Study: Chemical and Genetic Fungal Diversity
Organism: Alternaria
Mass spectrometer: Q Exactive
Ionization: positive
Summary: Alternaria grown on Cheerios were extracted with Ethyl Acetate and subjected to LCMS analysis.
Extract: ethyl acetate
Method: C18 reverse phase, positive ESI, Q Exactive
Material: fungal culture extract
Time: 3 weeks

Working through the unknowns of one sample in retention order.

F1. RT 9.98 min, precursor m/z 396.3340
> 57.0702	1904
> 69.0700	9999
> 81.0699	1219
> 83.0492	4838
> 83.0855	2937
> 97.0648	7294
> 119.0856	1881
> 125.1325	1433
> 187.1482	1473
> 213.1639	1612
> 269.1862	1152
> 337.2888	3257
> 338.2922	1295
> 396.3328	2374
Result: By mass alone: 125.1325 C9H17+, 119.0856 C9H11+, 97.0648 C6H9O+, 83.0855 C6H11+, 83.0492 C5H7O+, 81.0699 C6H9+, 69.0700 C5H9+, 57.0702 C4H9+.

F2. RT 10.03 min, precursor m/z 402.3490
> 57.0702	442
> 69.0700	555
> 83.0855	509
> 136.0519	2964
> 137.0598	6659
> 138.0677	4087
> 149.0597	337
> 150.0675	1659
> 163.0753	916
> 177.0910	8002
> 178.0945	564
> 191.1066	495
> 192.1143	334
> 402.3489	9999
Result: By mass alone: 137.0598 C8H9O2+, 83.0855 C6H11+, 69.0700 C5H9+, 57.0702 C4H9+.

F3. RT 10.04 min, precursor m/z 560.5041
> 62.0603	1650 (C2H8NO+)
> 67.0543	1097 (C5H7+)
> 69.0700	692 (C5H9+)
> 81.0699	1324 (C6H9+)
> 94.0650	1053 (C6H8N+)
> 95.0855	1193 (C7H11+)
> 109.1012	781 (C8H13+)
> 135.1169	628
> 250.2526	659 (C17H32N+)
> 262.2529	9999 (C18H32N+)
> 263.2568	896
> 280.2628	1424 (C18H34NO+)
> 304.2632	4194 (C20H34NO+)
> 322.2740	917 (C20H36NO2+)
Result: C36H66NO3+; most likely C36H67NO4 as [M+H-H2O]+. No structure assigned. Confidence 0.75.

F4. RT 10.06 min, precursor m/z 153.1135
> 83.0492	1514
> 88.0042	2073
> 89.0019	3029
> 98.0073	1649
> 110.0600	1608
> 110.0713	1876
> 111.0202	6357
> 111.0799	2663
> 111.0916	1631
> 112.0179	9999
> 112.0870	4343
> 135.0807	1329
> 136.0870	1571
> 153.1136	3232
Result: The ion is C7H13N4+.

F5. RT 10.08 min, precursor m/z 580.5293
> 60.0447	9999 (C2H6NO+)
> 67.0543	1119 (C5H7+)
> 81.0699	1467 (C6H9+)
> 95.0855	1495 (C7H11+)
> 109.1013	929 (C8H13+)
> 264.2686	4406 (C18H34N+)
> 265.2504	988
> 282.2791	4648 (C18H36NO+)
> 300.2893	3640 (C18H38NO2+)
> 318.3005	1161 (C18H40NO3+)
> 544.5086	937 (C36H66NO2+)
> 562.5190	5429 (C36H68NO3+)
> 563.5209	1012
> 580.5285	828 (C36H70NO4+ precursor)
Result: A weak lead: Cer 36:2;O3, C36H69NO4, [M+H]+. Confidence 0.51.

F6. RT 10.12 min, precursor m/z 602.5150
> 62.0603	2890 (C2H8NO+)
> 67.0544	1229 (C5H7+)
> 69.0700	1232 (C5H9+)
> 71.0855	991 (C5H11+)
> 81.0699	1732 (C6H9+)
> 95.0856	1985 (C7H11+)
> 109.1012	897 (C8H13+)
> 222.1852	1902 (C14H24NO+)
> 306.2788	4404 (C20H36NO+)
> 308.2951	1564 (C20H38NO+)
> 320.2582	9999 (C20H34NO2+)
> 321.2625	970
> 322.2738	5834 (C20H36NO2+)
> 602.5178	921 (C38H68NO4+ precursor)
Result: Tentative composition C38H68NO4+. This scan alone may not settle the call. Confidence 0.71.

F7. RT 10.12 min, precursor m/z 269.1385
> 111.0803	2253 (C7H11O+)
> 113.0597	3176 (C6H9O2+)
> 136.0619	4638
> 139.0757	2754 (C8H11O2+)
> 147.0809	2176 (C10H11O+)
> 165.0906	2152 (C10H13O2+)
> 181.0862	2208 (C10H13O3+)
> 192.0782	2127 (C11H12O3+•)
> 207.1014	4240 (C12H15O3+)
> 209.1169	6865 (C12H17O3+)
> 224.1041	3393 (C12H16O4+•)
> 225.1118	6186 (C12H17O4+)
> 251.1277	3645 (C14H19O4+)
> 269.1376	9999 (C14H21O5+ precursor)
Result: Tentatively COc1cc(C(C)=CC(C)(O)C(C)O)oc(=O)c1C or a related isomer (C14H20O5, [M+H]+). Confidence 0.50.
Chance of each structure for C14H20O5 [M+H]+: COc1cc(C(C)=CC(C)(O)C(C)O)oc(=O)c1C (11%) | COc1cc(C(C)(O)C=C(C)C(C)O)oc(=O)c1C (4%) | none of these (85%)

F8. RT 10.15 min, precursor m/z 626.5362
> 57.0702	3403 (C4H9+)
> 67.0545	2666 (C5H7+)
> 71.0856	2727 (C5H11+)
> 81.0699	4511 (C6H9+)
> 83.0856	1854 (C6H11+)
> 93.0700	2514 (C7H9+)
> 95.0854	4709 (C7H11+)
> 109.1014	2724 (C8H13+)
> 123.1171	2065 (C9H15+)
> 149.1327	1759 (C11H17+)
> 261.2215	4733 (C18H29O+)
> 313.2740	9999 (C19H37O3+)
> 335.2581	5893 (C21H35O3+)
> 573.4913	1769
Result: Tentative composition C37H72NO6+.

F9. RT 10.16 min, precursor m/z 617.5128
> 67.0544	5063 (C5H7+)
> 69.0700	3623 (C5H9+)
> 81.0699	7753 (C6H9+)
> 83.0855	3259 (C6H11+)
> 93.0699	3398 (C7H9+)
> 95.0855	7475 (C7H11+)
> 97.1012	2398 (C7H13+)
> 107.0855	2978 (C8H11+)
> 109.1012	4467 (C8H13+)
> 121.1012	3654
> 135.1168	3293
> 261.2214	2983 (C18H29O+)
> 339.2895	2717 (C21H39O3+)
> 617.5130	9999 (C39H69O5+ precursor)
Result: Tentative composition C39H69O5+. Confidence 0.70.

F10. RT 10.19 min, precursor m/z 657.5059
> 60.0446	1437
> 67.0544	445 (C5H7+)
> 69.0700	399 (C5H9+)
> 81.0700	608 (C6H9+)
> 83.0857	343 (C6H11+)
> 95.0855	556 (C7H11+)
> 264.2685	705
> 282.2791	1422
> 300.2905	370
> 319.2241	990 (C18H32NaO3+)
> 375.2509	679 (C21H36NaO4+)
> 638.6099	749
> 639.6108	420
> 657.5059	9999 (C39H70NaO6+ precursor)
Result: Tentative composition C39H70NaO6+. Confidence 0.81.

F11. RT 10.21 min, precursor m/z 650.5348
> 67.0544	6362 (C5H7+)
> 69.0700	3408 (C5H9+)
> 81.0699	9604 (C6H9+)
> 93.0699	3491 (C7H9+)
> 95.0855	8720 (C7H11+)
> 99.0805	3327 (C6H11O+)
> 107.0856	3237 (C8H11+)
> 109.1012	4431 (C8H13+)
> 121.1012	2946
> 135.1169	2732
> 147.1168	3015
> 337.2737	9999 (C21H37O3+)
> 353.2684	3962 (C21H37O4+)
> 615.4973	3938 (C39H67O5+)
Result: Tentative composition C39H72NO6+.

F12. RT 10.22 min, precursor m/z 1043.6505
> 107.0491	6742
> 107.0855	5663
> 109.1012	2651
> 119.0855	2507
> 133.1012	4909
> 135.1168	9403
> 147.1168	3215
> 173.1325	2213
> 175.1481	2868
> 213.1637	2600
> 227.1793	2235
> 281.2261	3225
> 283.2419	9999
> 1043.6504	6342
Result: By mass alone: 173.1325 C13H17+, 119.0855 C9H11+, 109.1012 C8H13+, 107.0855 C8H11+, 107.0491 C7H7O+.

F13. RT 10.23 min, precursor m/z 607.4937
> 57.0702	3164 (C4H9+)
> 71.0856	9032 (C5H11+)
> 81.0700	4416 (C6H9+)
> 93.0699	4011 (C7H9+)
> 95.0856	4338 (C7H11+)
> 99.0805	6030 (C6H11O+)
> 135.1169	3083
> 161.1325	2976 (C12H17+)
> 179.1432	7421 (C12H19O+)
> 194.1178	2993
> 277.2161	9999 (C18H29O2+)
> 313.2737	6913 (C19H37O3+)
> 351.2529	5058 (C21H35O4+)
> 589.4819	8066 (C37H65O5+)
Result: Tentative composition C37H67O6+.

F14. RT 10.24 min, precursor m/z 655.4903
> 60.0446	482
> 67.0544	335 (C5H7+)
> 69.0699	334 (C5H9+)
> 81.0699	429 (C6H9+)
> 83.0855	258 (C6H11+)
> 95.0854	484 (C7H11+)
> 97.1012	255 (C7H13+)
> 121.1011	274
> 282.2799	496
> 301.2149	327 (C18H30NaO2+)
> 319.2240	2153 (C18H32NaO3+)
> 337.2747	350 (C21H37O3+)
> 375.2502	1500 (C21H36NaO4+)
> 655.4900	9999 (C39H68NaO6+ precursor)
Result: Tentative composition C39H68NaO6+.

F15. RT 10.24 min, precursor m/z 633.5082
> 67.0543	5043 (C5H7+)
> 69.0700	3564 (C5H9+)
> 71.0856	4375 (C5H11+)
> 81.0699	6757 (C6H9+)
> 93.0699	3122 (C7H9+)
> 95.0855	6742 (C7H11+)
> 99.0805	4594 (C6H11O+)
> 107.0856	2959 (C8H11+)
> 109.1012	3689 (C8H13+)
> 135.1169	3300
> 277.2162	5097 (C18H29O2+)
> 337.2735	7851 (C21H37O3+)
> 353.2684	4065 (C21H37O4+)
> 615.4971	9999 (C39H67O5+)
Result: Tentative composition C39H69O6+.

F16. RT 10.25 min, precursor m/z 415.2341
> 58.0654	3027 (C3H8N+)
> 119.0856	818 (C9H11+)
> 150.0676	2627 (C9H10O2+•)
> 151.0754	9999 (C9H11O2+)
> 152.0832	929
> 171.1493	776 (C9H19N2O+)
> 177.0911	816 (C11H13O2+)
> 191.1068	3147 (C12H15O2+)
> 205.1224	477 (C13H17O2+)
> 217.0969	507 (C12H13N2O2+)
> 256.1808	648 (C16H22N3+)
> 302.1504	471 (C16H20N3O3+)
> 312.1705	1732 (C18H22N3O2+)
> 415.2351	678 (C22H31N4O4+ precursor)
Result: [M+H]+ of C22H30N4O4; probably Tentoxin, CC(C)CC1NC(=O)C(C)N(C)C(=O)CNC(=O)C(=Cc2ccccc2)N(C)C1=O or a near isomer. This scan alone may not settle the call. Confidence 0.71.
Chance of each structure for C22H30N4O4 [M+H]+: Tentoxin, CC(C)CC1NC(=O)C(C)N(C)C(=O)CNC(=O)C(=Cc2ccccc2)N(C)C1=O (71%) | CC(C)CC1NC(=O)C(=Cc2ccccc2)N(C)C(=O)CNC(=O)C(C)N(C)C1=O (4%) | none of these (25%)

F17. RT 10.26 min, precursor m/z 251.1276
> 95.0856	1307 (C7H11+)
> 111.0803	1629 (C7H11O+)
> 139.0390	2787 (C7H7O3+)
> 141.0546	2343 (C7H9O3+)
> 157.1014	1387 (C12H13+)
> 181.0861	2759 (C10H13O3+)
> 191.1069	1341 (C12H15O2+)
> 195.1169	3101
> 205.0860	2243 (C12H13O3+)
> 207.1016	1860 (C12H15O3+)
> 209.1155	2464
> 209.1353	1360
> 233.1172	1734 (C14H17O3+)
> 251.1277	9999 (C14H19O4+ precursor)
Result: C14H19O4+; most likely C14H18O4 as [M+H]+. No structure assigned. Confidence 0.84.
Chance of each structure for C14H18O4 [M+H]+: COc1cc(=O)oc(C(C)=CC2(C)OC2C)c1C (in silico) (7%) | COc1cc(C=CC(C)=CC(C)O)oc(=O)c1C (in silico) (5%) | Phomapyrone G, COc1cc(C(C)=CC2(C)OC2C)oc(=O)c1C (5%) | none of these (83%)

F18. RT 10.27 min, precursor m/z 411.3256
> 69.0701	6552 (C5H9+)
> 81.0700	1504 (C6H9+)
> 83.0856	2164 (C6H11+)
> 95.0856	1866 (C7H11+)
> 97.0649	6196 (C6H9O+)
> 109.0649	5263 (C7H9O+)
> 109.1013	1503 (C8H13+)
> 170.1176	1514
> 182.1178	6679
> 213.1639	1620 (C16H21+)
> 214.1075	9999
> 225.1639	1272 (C17H21+)
> 394.2738	2315
> 411.3236	2668 (C28H43O2+ precursor)
Result: Tentative composition C28H43O2+. This spectrum alone may not be enough to confirm it. Confidence 0.64.

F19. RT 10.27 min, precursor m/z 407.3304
> 57.0702	1781 (C4H9+)
> 69.0700	9999 (C5H9+)
> 81.0701	1542 (C6H9+)
> 83.0856	2546 (C6H11+)
> 95.0857	1193 (C7H11+)
> 154.0499	8627
> 155.0858	2118 (C12H11+)
> 157.1013	1900 (C12H13+)
> 168.0657	1001
> 195.1175	1319 (C15H15+)
> 209.1326	1286 (C16H17+)
> 210.1126	4160
> 249.1635	1310 (C19H21+)
> 251.1797	2568 (C19H23+)
Result: Tentative composition C29H43O+. Confidence 0.59.
Chance of each structure for C29H46O3 [M+H-2H2O]+: COC1C=C2C(=CCC3(C)C2CCC3C(C)C=CC(C)C(C)C)C2(C)CCC(O)CC12O (17%) | none of these (83%)

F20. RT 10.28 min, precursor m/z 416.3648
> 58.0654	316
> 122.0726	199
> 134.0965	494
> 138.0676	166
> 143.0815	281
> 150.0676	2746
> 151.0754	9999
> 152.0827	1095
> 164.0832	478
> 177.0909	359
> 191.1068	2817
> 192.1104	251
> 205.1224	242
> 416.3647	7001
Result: Candidate ion formulas, none certain: C24H51NO2P+ (88% of fragment height).

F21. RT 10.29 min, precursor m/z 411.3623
> 57.0702	1411 (C4H9+)
> 69.0700	6020 (C5H9+)
> 81.0700	1509 (C6H9+)
> 83.0856	2434 (C6H11+)
> 95.0856	1593 (C7H11+)
> 97.0649	6103 (C6H9O+)
> 109.0649	5209 (C7H9O+)
> 109.1013	1664 (C8H13+)
> 170.1177	1789
> 182.1178	6855
> 213.1638	1854 (C16H21+)
> 214.1075	9999
> 394.2741	2502
> 411.3634	3076 (C29H47O+ precursor)
Result: Tentative composition C29H47O+. Another ion of the same compound would help confirm this. Confidence 0.72.

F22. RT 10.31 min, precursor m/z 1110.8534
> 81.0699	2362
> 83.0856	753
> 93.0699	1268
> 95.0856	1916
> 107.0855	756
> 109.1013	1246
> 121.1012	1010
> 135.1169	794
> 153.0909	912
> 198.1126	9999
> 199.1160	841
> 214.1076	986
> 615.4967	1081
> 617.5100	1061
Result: By mass alone: 109.1013 C8H13+, 107.0855 C8H11+, 95.0856 C7H11+, 93.0699 C7H9+, 83.0856 C6H11+, 81.0699 C6H9+.

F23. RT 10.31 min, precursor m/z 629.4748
> 57.0701	210 (C4H9+)
> 67.0544	88
> 70.0253	268
> 71.0855	204 (C5H11+)
> 74.0964	249
> 81.0699	319 (C6H9+)
> 85.1012	88
> 95.0853	222 (C7H11+)
> 313.2733	243 (C19H37O3+)
> 317.2085	2810 (C18H30NaO3+)
> 318.2122	227
> 373.2350	1014 (C21H34NaO4+)
> 374.2371	97
> 629.4741	9999 (C37H66NaO6+ precursor)
Result: Tentative composition C37H66NaO6+.

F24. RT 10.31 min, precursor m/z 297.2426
> 67.0544	3801 (C5H7+)
> 69.0700	2837 (C5H9+)
> 71.0856	5156 (C5H11+)
> 81.0699	6967 (C6H9+)
> 83.0855	2925 (C6H11+)
> 95.0855	6825 (C7H11+)
> 97.1013	2500 (C7H13+)
> 99.0806	4096 (C6H11O+)
> 107.0857	3000 (C8H11+)
> 109.1013	3493 (C8H13+)
> 121.1012	3298
> 147.1169	2464
> 256.2635	9999
> 279.2321	4189 (C18H31O2+)
Result: The ion is C18H33O3+. Confidence 1.00.

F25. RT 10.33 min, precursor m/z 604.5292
> 62.0603	2751 (C2H8NO+)
> 67.0544	311
> 69.0700	338
> 81.0699	475 (C6H9+)
> 83.0855	324
> 95.0855	522 (C7H11+)
> 98.0601	246
> 109.1014	321
> 306.2791	9999 (C20H36NO+)
> 307.2834	1078
> 308.2942	320
> 322.2740	1200 (C20H36NO2+)
> 324.2896	1799 (C20H38NO2+)
> 604.5350	297 (C38H70NO4+ precursor)
Result: The ion is C38H70NO4+. This scan alone may not settle the call. Confidence 0.92.

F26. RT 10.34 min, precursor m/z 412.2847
> 69.0700	2237 (C5H9+)
> 95.0856	910 (C7H11+)
> 97.0649	1792 (C6H9O+)
> 109.0649	1377 (C7H9O+)
> 143.0856	939 (C11H11+)
> 170.1176	1846 (C9H16NO2+)
> 182.1177	7001 (C10H16NO2+)
> 196.0968	972 (C10H14NO3+)
> 213.1638	1442 (C16H21+)
> 214.1074	9999
> 225.1640	1189 (C17H21+)
> 231.1743	937 (C16H23O+)
> 394.2738	2145 (C26H36NO2+)
> 412.2841	4326 (C26H38NO3+ precursor)
Result: The ion is C26H38NO3+. Class: Prenol lipids. Confidence 0.99.

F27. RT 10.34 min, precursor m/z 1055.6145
> 107.0492	8002 (C7H7O+)
> 107.0855	4760 (C8H11+)
> 119.0856	5947 (C9H11+)
> 133.1012	8183
> 135.1169	7201
> 147.1168	7416
> 171.1169	5493 (C13H15+)
> 173.1325	5288 (C13H17+)
> 175.1481	4448 (C13H19+)
> 229.1948	8168 (C17H25+)
> 255.1745	8363 (C18H23O+)
> 295.2415	5078 (C22H31+)
> 323.2367	9999 (C23H31O+)
> 528.3120	5058
Result: Tentative composition C68H83N2O8+. Another ion of the same compound would help confirm this. Confidence 0.89.

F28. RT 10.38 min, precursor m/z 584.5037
> 62.0603	4079 (C2H8NO+)
> 67.0544	259
> 69.0700	223
> 81.0699	418 (C6H9+)
> 95.0855	475 (C7H11+)
> 98.0601	262
> 109.1012	296
> 304.2635	1875 (C20H34NO+)
> 306.2790	9999 (C20H36NO+)
> 307.2840	1099
> 322.2741	363
> 324.2895	2263 (C20H38NO2+)
> 325.2925	271
> 584.5031	871 (C38H66NO3+ precursor)
Result: C38H66NO3+; most likely C38H65NO3 as [M+H]+. No structure assigned. Confidence 0.71.
Chance of each structure for C38H65NO3 [M+H]+: CCC=CCC=CCC=CCCCCCCCC(=O)OCCNC(=O)CCCCCCCC=CCC=CCCCCC (in silico) (10%) | CCC=CCC=CCC=CCCCCCCCC(=O)N(CCO)C(=O)CCCCCCCC=CCC=CCCCCC (in silico) (5%) | none of these (85%)

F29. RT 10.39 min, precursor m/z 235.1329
> 147.1168	796
> 157.1011	1271 (C12H13+)
> 159.1168	1649 (C12H15+)
> 161.0961	900 (C11H13O+)
> 175.0755	809 (C11H11O2+)
> 175.1118	1523 (C12H15O+)
> 185.0961	1023 (C13H13O+)
> 189.0912	812 (C12H13O2+)
> 189.1275	1201 (C13H17O+)
> 191.0703	1212 (C11H11O3+)
> 193.1223	897 (C12H17O2+)
> 203.1067	1059 (C13H15O2+)
> 217.0858	2419
> 235.1327	9999 (C14H19O3+ precursor)
Result: C14H19O3+; most likely C14H18O3 as [M+H]+. No structure assigned. Confidence 0.89.
Chance of each structure for C14H18O3 [M+H]+: Phomenin B, CC=C(C)C=C(C)c1cc(OC)c(C)c(=O)o1 (28%) | CC=C(C)C=C(C)c1oc(=O)cc(OC)c1C (14%) | CCC=C(C)C=Cc1cc(OC)c(C)c(=O)o1 (4%) | none of these (54%)
